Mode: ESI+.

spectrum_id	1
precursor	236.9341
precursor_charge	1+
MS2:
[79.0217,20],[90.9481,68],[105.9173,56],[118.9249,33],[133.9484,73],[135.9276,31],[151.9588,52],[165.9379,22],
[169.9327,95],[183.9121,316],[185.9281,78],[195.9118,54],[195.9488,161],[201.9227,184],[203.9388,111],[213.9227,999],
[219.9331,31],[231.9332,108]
Likely inorganic or metal-containing ion. It comes off at 1.1 min.

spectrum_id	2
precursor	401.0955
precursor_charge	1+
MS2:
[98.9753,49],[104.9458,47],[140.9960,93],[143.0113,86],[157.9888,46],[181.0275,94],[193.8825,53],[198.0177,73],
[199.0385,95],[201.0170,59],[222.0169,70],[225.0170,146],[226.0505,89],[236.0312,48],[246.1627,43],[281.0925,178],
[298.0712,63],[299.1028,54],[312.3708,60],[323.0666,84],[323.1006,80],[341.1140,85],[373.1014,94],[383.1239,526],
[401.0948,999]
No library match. No formula scored well. Losses from the precursor: CO to 373.1014, C8H13NO5 to 198.0177. It comes off at 3.0 min.

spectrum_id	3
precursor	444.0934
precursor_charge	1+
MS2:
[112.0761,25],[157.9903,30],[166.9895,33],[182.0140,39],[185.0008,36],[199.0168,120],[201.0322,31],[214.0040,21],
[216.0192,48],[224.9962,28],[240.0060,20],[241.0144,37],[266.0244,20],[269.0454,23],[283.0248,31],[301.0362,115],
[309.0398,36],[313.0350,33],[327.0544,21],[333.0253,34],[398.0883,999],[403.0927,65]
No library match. Candidate ion formulas, none certain: C19H20ClN3NaO6+ (100% of fragment height). Losses from the precursor: CH2O2 to 398.0883. It comes off at 3.0 min.

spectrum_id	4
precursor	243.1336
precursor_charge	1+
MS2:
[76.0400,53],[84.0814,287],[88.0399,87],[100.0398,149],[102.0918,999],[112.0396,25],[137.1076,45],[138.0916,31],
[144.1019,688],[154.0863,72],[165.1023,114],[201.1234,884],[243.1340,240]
Tentatively CC(=O)N(O)CCCCCn1c(O)ccc1O (C11H18N2O4, [M+H]+). It comes off at 4.3 min.
Ranked candidates for C11H18N2O4 [M+H]+: CC(=O)N(O)CCCCCn1c(O)ccc1O: 0.69; not listed: 0.31
Peak formulas, by exact mass: m/z 243.1340 C11H19N2O4+ (precursor); m/z 201.1234 C9H17N2O3+ (loss of C2H2O); m/z 165.1023 C9H13N2O+ (loss of C2H6O3); m/z 154.0863 C8H12NO2+ (loss of C3H7NO2); m/z 144.1019 C7H14NO2+ (loss of C4H5NO2); m/z 137.1076 C8H13N2+; m/z 102.0918 C5H12NO+; m/z 100.0398 C4H6NO2+; m/z 88.0399 C3H6NO2+; m/z 84.0814 C5H10N+; m/z 76.0400 C2H6NO2+

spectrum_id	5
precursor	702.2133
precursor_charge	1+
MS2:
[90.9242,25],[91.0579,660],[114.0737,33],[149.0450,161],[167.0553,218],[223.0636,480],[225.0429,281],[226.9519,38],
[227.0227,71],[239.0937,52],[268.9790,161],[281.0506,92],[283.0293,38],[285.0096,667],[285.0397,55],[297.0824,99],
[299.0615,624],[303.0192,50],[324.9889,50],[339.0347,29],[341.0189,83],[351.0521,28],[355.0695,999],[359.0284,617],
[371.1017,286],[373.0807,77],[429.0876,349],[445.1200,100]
Likely siloxane background ion. It comes off at 9.8 min.

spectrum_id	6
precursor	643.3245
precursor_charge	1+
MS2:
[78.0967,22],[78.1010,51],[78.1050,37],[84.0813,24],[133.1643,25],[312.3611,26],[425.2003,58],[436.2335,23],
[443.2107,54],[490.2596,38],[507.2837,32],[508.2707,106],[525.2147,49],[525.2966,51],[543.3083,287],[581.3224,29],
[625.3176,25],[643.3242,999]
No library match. Candidate ion formulas, none certain: C31H51N2O10S+ (76% of fragment height). Small ions: 84.0813 C5H10N+. It comes off at 2.9 min.

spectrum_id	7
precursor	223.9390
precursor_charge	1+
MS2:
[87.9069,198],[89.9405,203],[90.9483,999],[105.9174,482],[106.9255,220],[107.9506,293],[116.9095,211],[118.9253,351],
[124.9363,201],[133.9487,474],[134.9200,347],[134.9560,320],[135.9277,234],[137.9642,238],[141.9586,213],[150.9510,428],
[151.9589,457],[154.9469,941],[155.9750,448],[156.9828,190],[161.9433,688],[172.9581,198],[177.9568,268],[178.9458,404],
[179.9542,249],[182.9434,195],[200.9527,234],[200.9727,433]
Likely inorganic or metal-containing ion. It comes off at 1.1 min.

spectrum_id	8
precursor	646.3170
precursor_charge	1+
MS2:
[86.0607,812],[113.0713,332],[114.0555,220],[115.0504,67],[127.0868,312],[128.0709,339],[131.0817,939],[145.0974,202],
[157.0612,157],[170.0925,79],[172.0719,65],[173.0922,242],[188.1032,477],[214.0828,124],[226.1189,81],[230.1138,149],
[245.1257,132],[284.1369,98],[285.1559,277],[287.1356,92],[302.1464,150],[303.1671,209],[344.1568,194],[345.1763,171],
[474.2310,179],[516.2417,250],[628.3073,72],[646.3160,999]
Tentative composition C25H44N9O11+. It comes off at 4.1 min.
Peak formulas, by exact mass: m/z 646.3160 C25H44N9O11+ (precursor); m/z 628.3073 C25H42N9O10+ (loss of H2O); m/z 516.2417 C20H34N7O9+; m/z 474.2310 C18H32N7O8+; m/z 230.1138 C9H16N3O4+; m/z 226.1189 C10H16N3O3+; m/z 188.1032 C7H14N3O3+; m/z 173.0922 C7H13N2O3+; m/z 172.0719 C6H10N3O3+; m/z 170.0925 C7H12N3O2+; m/z 157.0612 C6H9N2O3+; m/z 145.0974 C6H13N2O2+; m/z 131.0817 C5H11N2O2+; m/z 128.0709 C6H10NO2+; m/z 127.0868 C6H11N2O+; m/z 115.0504 C4H7N2O2+; m/z 114.0555 C5H8NO2+; m/z 113.0713 C5H9N2O+; m/z 86.0607 C4H8NO+

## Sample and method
Instrument: Q Exactive
Sample: treatment: no iron added; material: siderophore standard mixture; run type: standard
Study: Iron titration into siderophore standards - negative ionization
Tags: siderophore, negative ionization mode, iron-binding, metal-binding
